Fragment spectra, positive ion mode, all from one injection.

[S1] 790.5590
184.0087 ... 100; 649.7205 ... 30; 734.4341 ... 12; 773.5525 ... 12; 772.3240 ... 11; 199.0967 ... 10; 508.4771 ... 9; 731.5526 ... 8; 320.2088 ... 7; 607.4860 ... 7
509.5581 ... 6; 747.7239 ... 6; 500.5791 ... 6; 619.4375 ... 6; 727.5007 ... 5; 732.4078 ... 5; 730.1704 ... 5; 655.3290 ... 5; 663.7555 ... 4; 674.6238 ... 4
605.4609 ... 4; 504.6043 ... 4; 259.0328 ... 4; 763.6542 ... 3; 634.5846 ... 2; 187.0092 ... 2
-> Tentative composition C42H81NO10P+. This scan alone may not settle the call. Eluted at 2519 s.

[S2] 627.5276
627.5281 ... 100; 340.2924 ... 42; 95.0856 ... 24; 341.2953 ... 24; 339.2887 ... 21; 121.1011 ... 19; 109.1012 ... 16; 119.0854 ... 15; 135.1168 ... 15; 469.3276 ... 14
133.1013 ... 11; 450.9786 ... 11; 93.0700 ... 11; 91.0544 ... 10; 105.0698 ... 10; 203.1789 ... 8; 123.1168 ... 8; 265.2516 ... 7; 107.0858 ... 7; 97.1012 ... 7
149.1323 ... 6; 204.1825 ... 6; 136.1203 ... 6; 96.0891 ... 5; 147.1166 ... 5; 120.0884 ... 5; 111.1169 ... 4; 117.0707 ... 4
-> Low-mass fragments fit 149.1323 C11H17+, 147.1166 C11H15+, 135.1168 C10H15+, 133.1013 C10H13+, 123.1168 C9H15+, 121.1011 C9H13+, 119.0854 C9H11+, 111.1169 C8H15+, 109.1012 C8H13+, 107.0858 C8H11+, 105.0698 C8H9+, 97.1012 C7H13+, 95.0856 C7H11+, 93.0700 C7H9+, 91.0544 C7H7+. Commonly read as 91.0544 (benzyl or tropylium), though other structures fit. Eluted at 2527 s.

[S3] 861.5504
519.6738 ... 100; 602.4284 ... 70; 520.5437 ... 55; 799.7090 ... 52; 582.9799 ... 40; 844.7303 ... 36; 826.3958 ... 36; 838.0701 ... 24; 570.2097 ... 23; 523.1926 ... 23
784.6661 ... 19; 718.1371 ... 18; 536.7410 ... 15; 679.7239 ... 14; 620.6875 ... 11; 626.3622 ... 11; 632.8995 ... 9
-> Ion formula C45H82O13P+; adduct and structure open. Another ion of the same compound would help confirm this. Much of the strong signal is not assigned to this ion. Eluted at 2536 s.

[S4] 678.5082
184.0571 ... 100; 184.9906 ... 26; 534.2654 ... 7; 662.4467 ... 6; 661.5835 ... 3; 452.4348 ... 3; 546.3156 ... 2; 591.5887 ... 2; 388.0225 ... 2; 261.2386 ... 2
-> Tentative composition C36H73NO8P+. This scan alone may not settle the call. Eluted at 2541 s.

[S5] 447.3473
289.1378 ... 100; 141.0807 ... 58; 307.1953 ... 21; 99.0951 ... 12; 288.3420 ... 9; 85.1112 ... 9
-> Tentative composition C28H47O4+. Much of the strong signal is not assigned to this ion. Eluted at 2545 s.

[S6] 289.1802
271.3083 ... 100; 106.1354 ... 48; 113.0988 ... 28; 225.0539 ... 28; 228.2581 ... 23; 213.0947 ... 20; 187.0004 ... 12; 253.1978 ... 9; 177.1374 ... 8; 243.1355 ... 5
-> Tentative composition C18H25O3+. Another ion of the same compound would help confirm this. Much of the strong signal is not assigned to this ion. Eluted at 2546 s.

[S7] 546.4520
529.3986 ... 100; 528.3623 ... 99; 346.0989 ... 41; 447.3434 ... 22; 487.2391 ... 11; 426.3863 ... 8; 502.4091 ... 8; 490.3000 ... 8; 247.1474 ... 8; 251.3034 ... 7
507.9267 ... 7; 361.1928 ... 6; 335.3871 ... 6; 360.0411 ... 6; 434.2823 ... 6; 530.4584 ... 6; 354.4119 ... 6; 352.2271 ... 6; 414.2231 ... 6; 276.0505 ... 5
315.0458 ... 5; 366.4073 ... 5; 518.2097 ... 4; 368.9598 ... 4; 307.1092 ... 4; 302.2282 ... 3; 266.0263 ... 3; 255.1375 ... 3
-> Tentative composition C34H60NO4+. Much of the strong signal is not assigned to this ion. Eluted at 2547 s.

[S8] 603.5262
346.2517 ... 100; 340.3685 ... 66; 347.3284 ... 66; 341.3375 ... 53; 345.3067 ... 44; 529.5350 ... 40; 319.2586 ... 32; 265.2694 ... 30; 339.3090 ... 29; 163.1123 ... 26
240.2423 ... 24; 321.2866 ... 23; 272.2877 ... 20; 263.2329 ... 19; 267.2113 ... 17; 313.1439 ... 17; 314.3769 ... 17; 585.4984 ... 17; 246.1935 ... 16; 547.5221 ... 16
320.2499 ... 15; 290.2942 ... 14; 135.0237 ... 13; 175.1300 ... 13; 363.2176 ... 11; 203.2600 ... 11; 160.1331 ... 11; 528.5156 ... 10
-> Tentative composition C39H69O4+. What was isolated is the M+2 isotope of that ion. Eluted at 2548 s.

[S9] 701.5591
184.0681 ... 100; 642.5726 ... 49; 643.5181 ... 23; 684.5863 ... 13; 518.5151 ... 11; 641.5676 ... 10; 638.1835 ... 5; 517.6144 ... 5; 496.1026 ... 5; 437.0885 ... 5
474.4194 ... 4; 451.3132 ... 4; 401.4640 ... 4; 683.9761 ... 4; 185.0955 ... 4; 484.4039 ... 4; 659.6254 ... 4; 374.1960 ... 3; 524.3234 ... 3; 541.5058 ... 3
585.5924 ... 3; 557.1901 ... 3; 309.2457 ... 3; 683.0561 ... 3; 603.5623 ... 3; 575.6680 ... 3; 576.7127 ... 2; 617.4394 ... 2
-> Tentative composition C39H78N2O6P+. Eluted at 2549 s.

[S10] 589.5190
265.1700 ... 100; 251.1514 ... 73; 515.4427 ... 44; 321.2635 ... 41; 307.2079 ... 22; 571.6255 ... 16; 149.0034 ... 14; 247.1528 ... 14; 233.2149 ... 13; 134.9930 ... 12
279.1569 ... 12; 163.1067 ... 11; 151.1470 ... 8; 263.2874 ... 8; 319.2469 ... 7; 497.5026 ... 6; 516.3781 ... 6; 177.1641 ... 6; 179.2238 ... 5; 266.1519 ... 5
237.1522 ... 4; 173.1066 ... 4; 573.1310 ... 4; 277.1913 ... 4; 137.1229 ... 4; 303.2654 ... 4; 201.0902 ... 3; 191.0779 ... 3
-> Ion formula C38H69O4+; adduct and structure open. This scan alone may not settle the call. Eluted at 2550 s.

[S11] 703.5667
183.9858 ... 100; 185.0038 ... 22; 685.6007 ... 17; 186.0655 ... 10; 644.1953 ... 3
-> Tentative composition C39H78N2O6P+. What was isolated is the M+2 isotope of that ion. Eluted at 2559 s.

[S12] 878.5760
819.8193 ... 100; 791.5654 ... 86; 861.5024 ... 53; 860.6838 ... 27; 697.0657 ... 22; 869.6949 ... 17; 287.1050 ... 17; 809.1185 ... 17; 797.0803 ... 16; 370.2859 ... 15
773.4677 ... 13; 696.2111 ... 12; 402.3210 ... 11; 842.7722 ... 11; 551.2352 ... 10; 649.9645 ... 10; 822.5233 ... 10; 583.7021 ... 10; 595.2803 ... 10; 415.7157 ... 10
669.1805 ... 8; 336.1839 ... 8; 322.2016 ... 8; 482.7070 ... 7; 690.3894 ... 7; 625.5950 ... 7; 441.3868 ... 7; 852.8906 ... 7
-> Tentative composition C45H85NO13P+. Much of the strong signal is not assigned to this ion. Eluted at 2569 s.

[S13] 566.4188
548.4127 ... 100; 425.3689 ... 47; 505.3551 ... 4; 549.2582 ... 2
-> Ion formula C29H61NO7P+; adduct and structure open. This scan alone may not settle the call. Eluted at 2573 s.

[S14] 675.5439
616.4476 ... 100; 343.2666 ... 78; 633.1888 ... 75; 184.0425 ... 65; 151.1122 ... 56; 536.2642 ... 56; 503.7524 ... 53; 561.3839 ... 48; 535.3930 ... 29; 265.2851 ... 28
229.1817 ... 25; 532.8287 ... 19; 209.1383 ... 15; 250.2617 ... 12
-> Tentative composition C37H76N2O6P+. This scan alone may not settle the call. Eluted at 2579 s.

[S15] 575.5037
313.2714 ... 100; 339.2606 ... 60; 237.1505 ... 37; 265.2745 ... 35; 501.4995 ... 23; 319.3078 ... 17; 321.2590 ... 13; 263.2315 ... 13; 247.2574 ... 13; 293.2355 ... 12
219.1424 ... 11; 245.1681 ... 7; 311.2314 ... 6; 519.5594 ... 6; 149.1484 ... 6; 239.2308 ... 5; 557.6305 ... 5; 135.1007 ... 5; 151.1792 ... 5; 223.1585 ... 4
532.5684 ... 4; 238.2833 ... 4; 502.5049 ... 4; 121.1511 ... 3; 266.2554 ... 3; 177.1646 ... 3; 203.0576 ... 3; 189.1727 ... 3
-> Tentative composition C37H67O4+. Eluted at 2580 s.

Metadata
Sample origin: Homo sapiens
Acquired on: LTQ Orbitrap Velos
Run details: treatment: mock infection; strain: Calu-3; material: cultured lung cells, lipid extract; time: 36 h; method: lipidomics LC-MS/MS, positive mode, C18 column, LTQ Orbitrap Velos; extract: MPLEx chloroform/methanol, organic phase (lipids)
Data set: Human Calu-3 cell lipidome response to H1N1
Keywords: omics, lipidomics, H7N9
Repository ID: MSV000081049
